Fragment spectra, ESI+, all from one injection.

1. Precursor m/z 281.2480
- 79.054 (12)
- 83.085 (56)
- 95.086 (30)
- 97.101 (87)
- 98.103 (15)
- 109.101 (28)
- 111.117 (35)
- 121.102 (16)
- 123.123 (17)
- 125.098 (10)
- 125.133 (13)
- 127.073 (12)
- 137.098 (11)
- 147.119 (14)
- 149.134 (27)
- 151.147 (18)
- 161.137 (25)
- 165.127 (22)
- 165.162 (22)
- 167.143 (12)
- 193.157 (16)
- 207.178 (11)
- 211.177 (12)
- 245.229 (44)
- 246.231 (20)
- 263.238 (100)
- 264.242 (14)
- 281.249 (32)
Likely formula C18H32O2 ([M+H]+, ion C18H33O2+). Confidence 0.81. Retention time: 359 s.
Assigned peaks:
79.054 = C6H7+
83.085 = C6H11+ (loss of C12H22O2)
95.086 = C7H11+ (loss of C11H22O2)
97.101 = C7H13+ (loss of C11H20O2)
109.101 = C8H13+ (loss of C10H20O2)
111.117 = C8H15+ (loss of C10H18O2)
121.102 = C9H13+ (loss of C9H20O2)
125.133 = C9H17+ (loss of C9H16O2)
151.147 = C11H19+ (loss of C7H14O2)
165.127 = C11H17O+ (loss of C7H16O)
167.143 = C11H19O+ (loss of C7H14O)
193.157 = C13H21O+ (loss of C5H12O)
263.238 = C18H31O+ (loss of H2O)
281.249 = C18H33O2+ (precursor)

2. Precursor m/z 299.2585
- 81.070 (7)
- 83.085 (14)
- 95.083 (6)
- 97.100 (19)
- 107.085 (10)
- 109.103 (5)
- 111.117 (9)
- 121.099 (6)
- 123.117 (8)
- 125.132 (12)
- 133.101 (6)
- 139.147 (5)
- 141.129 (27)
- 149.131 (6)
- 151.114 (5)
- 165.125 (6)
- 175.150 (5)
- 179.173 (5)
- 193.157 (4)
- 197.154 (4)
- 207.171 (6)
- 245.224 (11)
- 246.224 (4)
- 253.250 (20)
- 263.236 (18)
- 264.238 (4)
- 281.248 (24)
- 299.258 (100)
Likely formula C18H34O3 ([M+H]+, ion C18H35O3+). Confidence 0.86. Retention time: 390 s.
Assigned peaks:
81.070 = C6H9+
83.085 = C6H11+
97.100 = C7H13+
107.085 = C8H11+ (loss of C10H24O3)
111.117 = C8H15+ (loss of C10H20O3)
123.117 = C9H15+ (loss of C9H20O3)
125.132 = C9H17+ (loss of C9H18O3)
133.101 = C10H13+ (loss of C8H22O3)
139.147 = C10H19+ (loss of C8H16O3)
197.154 = C12H21O2+ (loss of C6H14O)
263.236 = C18H31O+ (loss of 2 H2O)
281.248 = C18H33O2+ (loss of H2O)
299.258 = C18H35O3+ (precursor)
Ranked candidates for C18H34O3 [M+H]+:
10-Oxooctadecanoic acid, CCCCCCCCC(=O)CCCCCCCCC(=O)O: 26%
FA 18:1+1O, CCCCCCCCC1OC1CCCCCCCC(=O)O: 5%
not listed: 69%

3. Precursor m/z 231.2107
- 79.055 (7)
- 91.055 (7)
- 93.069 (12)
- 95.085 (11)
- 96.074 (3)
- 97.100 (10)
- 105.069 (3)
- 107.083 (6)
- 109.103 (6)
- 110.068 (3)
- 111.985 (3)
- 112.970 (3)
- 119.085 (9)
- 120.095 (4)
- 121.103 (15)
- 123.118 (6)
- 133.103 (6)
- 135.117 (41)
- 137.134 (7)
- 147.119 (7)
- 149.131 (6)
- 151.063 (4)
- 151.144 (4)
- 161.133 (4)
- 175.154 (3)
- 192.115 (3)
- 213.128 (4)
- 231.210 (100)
Composition C17H27+; not identified further. A better scan would help confirm this. Confidence 0.98. Retention time: 367 s.
Assigned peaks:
79.055 = C6H7+ (loss of C11H20)
91.055 = C7H7+ (loss of C10H20)
93.069 = C7H9+ (loss of C10H18)
95.085 = C7H11+ (loss of C10H16)
97.100 = C7H13+ (loss of C10H14)
105.069 = C8H9+ (loss of C9H18)
119.085 = C9H11+ (loss of C8H16)
135.117 = C10H15+ (loss of C7H12)
161.133 = C12H17+ (loss of C5H10)
231.210 = C17H27+ (precursor)

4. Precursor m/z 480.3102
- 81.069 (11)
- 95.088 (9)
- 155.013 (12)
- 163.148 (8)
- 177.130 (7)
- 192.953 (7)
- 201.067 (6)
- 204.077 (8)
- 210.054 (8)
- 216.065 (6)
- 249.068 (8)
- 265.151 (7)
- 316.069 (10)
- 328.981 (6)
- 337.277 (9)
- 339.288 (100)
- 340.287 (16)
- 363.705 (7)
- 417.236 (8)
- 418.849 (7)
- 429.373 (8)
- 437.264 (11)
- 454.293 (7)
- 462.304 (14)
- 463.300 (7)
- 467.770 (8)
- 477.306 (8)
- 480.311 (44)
Probably LPE 18:1, C23H46NO7P, as [M+H]+. Confidence 0.74. Retention time: 363 s.
Assigned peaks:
81.069 = C6H9+
163.148 = C12H19+
201.067 = C9H14O3P+
204.077 = C8H15NO3P+
339.288 = C21H39O3+ (loss of C2H8NO4P)
340.287 = C20H38NO3+ (loss of C3H9O4P)
417.236 = C21H38O6P+ (loss of C2H9NO)
437.264 = C21H42O7P+ (loss of C2H5N)
454.293 = C21H45NO7P+ (loss of C2H2)
480.311 = C23H47NO7P+ (precursor)

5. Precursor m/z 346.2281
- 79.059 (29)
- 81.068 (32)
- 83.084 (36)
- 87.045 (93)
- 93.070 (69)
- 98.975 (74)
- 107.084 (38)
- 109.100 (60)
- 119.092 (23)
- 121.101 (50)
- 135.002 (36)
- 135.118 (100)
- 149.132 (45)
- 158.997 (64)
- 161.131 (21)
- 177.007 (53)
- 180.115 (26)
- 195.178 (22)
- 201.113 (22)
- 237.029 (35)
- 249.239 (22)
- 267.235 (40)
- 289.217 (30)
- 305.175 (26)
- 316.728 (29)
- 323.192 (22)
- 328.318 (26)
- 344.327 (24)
By mass alone: 135.118 C10H15+, 121.101 C9H13+, 93.070 C7H9+, 87.045 C4H7O2+. Retention time: 363 s.

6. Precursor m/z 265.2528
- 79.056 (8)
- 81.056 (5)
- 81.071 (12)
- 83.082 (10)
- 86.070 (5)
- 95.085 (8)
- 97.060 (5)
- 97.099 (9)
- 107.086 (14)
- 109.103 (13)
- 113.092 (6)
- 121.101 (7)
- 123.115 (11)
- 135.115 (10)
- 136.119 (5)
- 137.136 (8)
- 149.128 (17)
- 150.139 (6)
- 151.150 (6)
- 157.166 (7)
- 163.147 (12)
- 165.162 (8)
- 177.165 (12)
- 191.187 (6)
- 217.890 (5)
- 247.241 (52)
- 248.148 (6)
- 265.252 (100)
Composition C18H33O+; not identified further. Retention time: 379 s.

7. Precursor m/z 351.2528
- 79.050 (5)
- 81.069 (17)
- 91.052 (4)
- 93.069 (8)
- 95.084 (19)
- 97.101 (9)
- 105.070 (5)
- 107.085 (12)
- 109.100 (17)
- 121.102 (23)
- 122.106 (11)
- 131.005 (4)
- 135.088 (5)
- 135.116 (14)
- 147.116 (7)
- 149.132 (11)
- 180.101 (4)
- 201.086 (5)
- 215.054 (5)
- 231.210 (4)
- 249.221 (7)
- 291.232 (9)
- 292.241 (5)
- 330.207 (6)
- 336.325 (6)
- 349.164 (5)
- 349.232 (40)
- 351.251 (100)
Ion formula probably C21H35O4+. Retention time: 371 s.

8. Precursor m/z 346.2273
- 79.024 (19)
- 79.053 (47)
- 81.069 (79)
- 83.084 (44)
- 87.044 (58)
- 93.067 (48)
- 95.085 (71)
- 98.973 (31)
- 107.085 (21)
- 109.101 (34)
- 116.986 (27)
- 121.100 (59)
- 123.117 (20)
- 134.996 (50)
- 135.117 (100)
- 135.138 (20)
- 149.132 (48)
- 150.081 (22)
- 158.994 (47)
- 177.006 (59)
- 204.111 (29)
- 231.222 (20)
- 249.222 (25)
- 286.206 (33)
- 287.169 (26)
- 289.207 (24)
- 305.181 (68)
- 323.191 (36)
Precursor loses C2H4O2 to 286.206. By mass alone: 149.132 C11H17+, 135.117 C10H15+, 123.117 C9H15+, 107.085 C8H11+, 87.044 C4H7O2+, 83.084 C6H11+. Retention time: 362 s.

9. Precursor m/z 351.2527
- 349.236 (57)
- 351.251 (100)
Ion formula probably C21H35O4+. A better scan would help confirm this. Retention time: 369 s.

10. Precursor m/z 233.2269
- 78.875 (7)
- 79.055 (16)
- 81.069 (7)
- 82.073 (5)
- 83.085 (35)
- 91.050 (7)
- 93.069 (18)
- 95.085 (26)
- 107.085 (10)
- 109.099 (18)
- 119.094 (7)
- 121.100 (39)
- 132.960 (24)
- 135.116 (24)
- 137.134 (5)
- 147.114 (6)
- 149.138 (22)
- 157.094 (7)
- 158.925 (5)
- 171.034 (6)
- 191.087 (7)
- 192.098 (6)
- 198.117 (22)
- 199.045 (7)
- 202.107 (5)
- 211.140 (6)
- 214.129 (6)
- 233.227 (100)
Composition C17H29+; not identified further. Retention time: 381 s.

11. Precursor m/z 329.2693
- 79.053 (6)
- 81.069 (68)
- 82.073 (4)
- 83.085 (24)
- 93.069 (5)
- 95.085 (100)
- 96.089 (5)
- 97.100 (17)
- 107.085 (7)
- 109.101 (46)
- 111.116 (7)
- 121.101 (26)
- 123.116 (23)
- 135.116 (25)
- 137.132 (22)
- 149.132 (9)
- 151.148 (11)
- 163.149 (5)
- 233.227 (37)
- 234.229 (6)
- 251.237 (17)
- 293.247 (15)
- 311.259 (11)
Tentatively Avocadene 1-acetate, C=CCCCCCCCCCCCC(O)CC(O)COC(C)=O or a related isomer (C19H36O4, [M+H]+). Confidence 0.67. Retention time: 380 s.
Assigned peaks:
79.053 = C6H7+
81.069 = C6H9+
83.085 = C6H11+
93.069 = C7H9+
95.085 = C7H11+
97.100 = C7H13+
107.085 = C8H11+
109.101 = C8H13+
111.116 = C8H15+
121.101 = C9H13+
123.116 = C9H15+
135.116 = C10H15+ (loss of C9H22O4)
137.132 = C10H17+ (loss of C9H20O4)
149.132 = C11H17+ (loss of C8H20O4)
151.148 = C11H19+ (loss of C8H18O4)
163.149 = C12H19+ (loss of C7H18O4)
233.227 = C17H29+ (loss of C2H8O4)
251.237 = C17H31O+ (loss of C2H6O3)
293.247 = C19H33O2+ (loss of 2 H2O)
311.259 = C19H35O3+ (loss of H2O)
Ranked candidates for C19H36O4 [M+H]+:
Avocadene 1-acetate, C=CCCCCCCCCCCCC(O)CC(O)COC(C)=O: 67%
[(3R,5R)-1,3-dihydroxyheptadec-16-en-5-yl] acetate, C=CCCCCCCCCCCC(CC(O)CCO)OC(C)=O: 7%
3,5-dihydroxyheptadec-16-enyl acetate, C=CCCCCCCCCCCC(O)CC(O)CCOC(C)=O: 5%
1,5-dihydroxyheptadec-16-en-3-yl acetate, C=CCCCCCCCCCCC(O)CC(CCO)OC(C)=O: 4%
not listed: 17%

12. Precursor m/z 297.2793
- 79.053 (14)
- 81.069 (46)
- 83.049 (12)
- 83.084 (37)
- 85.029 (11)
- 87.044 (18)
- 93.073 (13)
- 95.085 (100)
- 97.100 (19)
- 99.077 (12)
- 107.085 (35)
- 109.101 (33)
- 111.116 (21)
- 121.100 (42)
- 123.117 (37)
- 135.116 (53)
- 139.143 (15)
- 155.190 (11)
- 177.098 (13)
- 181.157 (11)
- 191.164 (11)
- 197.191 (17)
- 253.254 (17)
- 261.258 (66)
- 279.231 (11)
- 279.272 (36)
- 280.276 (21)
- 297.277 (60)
Likely formula C19H36O2 ([M+H]+, ion C19H37O2+). Confidence 0.91. Retention time: 384 s.
Assigned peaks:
81.069 = C6H9+
83.049 = C5H7O+
83.084 = C6H11+
85.029 = C4H5O2+
87.044 = C4H7O2+
95.085 = C7H11+
97.100 = C7H13+
107.085 = C8H11+ (loss of C11H26O2)
109.101 = C8H13+ (loss of C11H24O2)
111.116 = C8H15+ (loss of C11H22O2)
121.100 = C9H13+ (loss of C10H24O2)
123.117 = C9H15+ (loss of C10H22O2)
135.116 = C10H15+ (loss of C9H22O2)
181.157 = C12H21O+ (loss of C7H16O)
197.191 = C13H25O+ (loss of C6H12O)
253.254 = C17H33O+ (loss of C2H4O)
261.258 = C19H33+ (loss of 2 H2O)
297.277 = C19H37O2+ (precursor)

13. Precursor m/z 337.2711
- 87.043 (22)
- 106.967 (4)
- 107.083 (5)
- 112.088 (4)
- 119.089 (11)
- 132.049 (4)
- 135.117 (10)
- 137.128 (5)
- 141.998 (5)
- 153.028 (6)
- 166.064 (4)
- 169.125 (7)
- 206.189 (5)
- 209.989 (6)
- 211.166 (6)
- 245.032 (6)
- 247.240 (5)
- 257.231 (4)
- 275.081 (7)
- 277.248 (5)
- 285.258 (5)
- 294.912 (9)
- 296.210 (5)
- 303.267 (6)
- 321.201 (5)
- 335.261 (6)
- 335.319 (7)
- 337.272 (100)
Ion formula probably C21H37O3+. A better scan would help confirm this. Retention time: 384 s.

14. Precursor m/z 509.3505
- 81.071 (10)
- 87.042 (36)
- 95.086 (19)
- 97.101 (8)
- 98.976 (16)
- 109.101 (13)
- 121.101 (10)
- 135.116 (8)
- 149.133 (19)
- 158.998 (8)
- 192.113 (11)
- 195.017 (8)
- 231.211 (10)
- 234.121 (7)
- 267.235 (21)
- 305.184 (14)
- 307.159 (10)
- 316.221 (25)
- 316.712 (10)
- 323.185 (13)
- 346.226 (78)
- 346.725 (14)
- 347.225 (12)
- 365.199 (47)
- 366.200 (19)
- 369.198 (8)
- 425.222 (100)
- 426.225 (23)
By mass alone: 149.133 C11H17+, 121.101 C9H13+, 109.101 C8H13+, 97.101 C7H13+, 95.086 C7H11+, 81.071 C6H9+. Retention time: 362 s.

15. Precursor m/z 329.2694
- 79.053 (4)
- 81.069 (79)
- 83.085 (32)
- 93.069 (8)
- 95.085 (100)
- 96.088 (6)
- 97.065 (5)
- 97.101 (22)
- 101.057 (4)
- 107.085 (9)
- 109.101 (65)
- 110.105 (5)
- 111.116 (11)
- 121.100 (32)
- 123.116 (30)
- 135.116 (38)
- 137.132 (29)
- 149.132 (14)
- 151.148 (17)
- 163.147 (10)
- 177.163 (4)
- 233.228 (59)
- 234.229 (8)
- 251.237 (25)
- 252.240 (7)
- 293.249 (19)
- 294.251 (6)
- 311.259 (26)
Tentatively Avocadene 1-acetate, C=CCCCCCCCCCCCC(O)CC(O)COC(C)=O or a related isomer (C19H36O4, [M+H]+). Confidence 0.67. Retention time: 381 s.
Assigned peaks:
79.053 = C6H7+
81.069 = C6H9+
83.085 = C6H11+
93.069 = C7H9+
95.085 = C7H11+
97.065 = C6H9O+
97.101 = C7H13+
107.085 = C8H11+
109.101 = C8H13+
111.116 = C8H15+
121.100 = C9H13+
123.116 = C9H15+
135.116 = C10H15+ (loss of C9H22O4)
137.132 = C10H17+ (loss of C9H20O4)
149.132 = C11H17+ (loss of C8H20O4)
151.148 = C11H19+ (loss of C8H18O4)
163.147 = C12H19+ (loss of C7H18O4)
177.163 = C13H21+ (loss of C6H16O4)
233.228 = C17H29+ (loss of C2H8O4)
251.237 = C17H31O+ (loss of C2H6O3)
293.249 = C19H33O2+ (loss of 2 H2O)
311.259 = C19H35O3+ (loss of H2O)
Ranked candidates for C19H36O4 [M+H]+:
Avocadene 1-acetate, C=CCCCCCCCCCCCC(O)CC(O)COC(C)=O: 67%
[(3R,5R)-1,3-dihydroxyheptadec-16-en-5-yl] acetate, C=CCCCCCCCCCCC(CC(O)CCO)OC(C)=O: 7%
3,5-dihydroxyheptadec-16-enyl acetate, C=CCCCCCCCCCCC(O)CC(O)CCOC(C)=O: 5%
1,5-dihydroxyheptadec-16-en-3-yl acetate, C=CCCCCCCCCCCC(O)CC(CCO)OC(C)=O: 4%
not listed: 17%

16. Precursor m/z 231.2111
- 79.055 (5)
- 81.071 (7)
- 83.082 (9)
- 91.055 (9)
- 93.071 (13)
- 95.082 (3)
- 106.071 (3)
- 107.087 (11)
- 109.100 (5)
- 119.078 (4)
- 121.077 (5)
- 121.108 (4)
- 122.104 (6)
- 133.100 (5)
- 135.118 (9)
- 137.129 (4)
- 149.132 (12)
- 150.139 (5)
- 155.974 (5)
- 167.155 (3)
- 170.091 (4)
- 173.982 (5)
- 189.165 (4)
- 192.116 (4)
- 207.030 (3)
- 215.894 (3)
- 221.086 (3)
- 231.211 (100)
Ion formula probably C17H27+. Retention time: 362 s.

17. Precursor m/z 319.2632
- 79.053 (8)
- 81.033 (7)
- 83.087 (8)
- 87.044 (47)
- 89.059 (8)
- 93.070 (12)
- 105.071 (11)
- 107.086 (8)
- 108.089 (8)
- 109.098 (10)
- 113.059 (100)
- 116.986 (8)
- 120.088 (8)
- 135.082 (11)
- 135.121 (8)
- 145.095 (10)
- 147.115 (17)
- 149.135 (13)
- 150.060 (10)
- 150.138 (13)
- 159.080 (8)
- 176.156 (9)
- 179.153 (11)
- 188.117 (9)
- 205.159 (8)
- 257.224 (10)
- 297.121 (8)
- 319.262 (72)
A weak lead: FA 19:1, C19H36O2, [M+Na]+. This ion alone may not settle the call. Confidence 0.50. Retention time: 385 s.
Assigned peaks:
81.033 = C5H5O+
83.087 = C6H11+
87.044 = C4H7O2+
93.070 = C7H9+
107.086 = C8H11+
113.059 = C6H9O2+
319.262 = C19H36NaO2+ (precursor)

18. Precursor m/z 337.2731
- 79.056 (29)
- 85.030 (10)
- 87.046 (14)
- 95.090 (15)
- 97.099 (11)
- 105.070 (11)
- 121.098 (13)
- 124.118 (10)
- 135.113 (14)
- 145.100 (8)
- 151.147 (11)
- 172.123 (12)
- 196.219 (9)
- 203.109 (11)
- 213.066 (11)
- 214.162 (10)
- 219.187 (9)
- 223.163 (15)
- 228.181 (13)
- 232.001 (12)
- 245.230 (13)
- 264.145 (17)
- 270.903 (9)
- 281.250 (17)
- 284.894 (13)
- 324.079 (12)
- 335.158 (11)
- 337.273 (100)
Ion formula probably C21H37O3+. Retention time: 385 s.

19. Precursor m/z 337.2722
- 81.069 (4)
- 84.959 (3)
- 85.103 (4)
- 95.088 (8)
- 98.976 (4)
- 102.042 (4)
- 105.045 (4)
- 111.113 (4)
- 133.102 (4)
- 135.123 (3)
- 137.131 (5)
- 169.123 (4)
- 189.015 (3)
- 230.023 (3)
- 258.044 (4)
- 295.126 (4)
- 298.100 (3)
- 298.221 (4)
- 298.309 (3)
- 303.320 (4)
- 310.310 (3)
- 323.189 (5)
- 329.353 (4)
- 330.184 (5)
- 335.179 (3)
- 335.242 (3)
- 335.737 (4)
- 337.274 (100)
Ion formula probably C21H37O3+. A better scan would help confirm this. Retention time: 383 s.

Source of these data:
Source: Homo sapiens
Acquired on: impact
Study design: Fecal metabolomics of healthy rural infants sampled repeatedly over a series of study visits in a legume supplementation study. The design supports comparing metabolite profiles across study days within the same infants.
Extract: ethanol-water (9:1)
Method: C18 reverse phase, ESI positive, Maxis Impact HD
Time: day 6
Material: feces
Clinical group: healthy
Title: Malawi Legume Study
Keywords: Stool, metabolomics
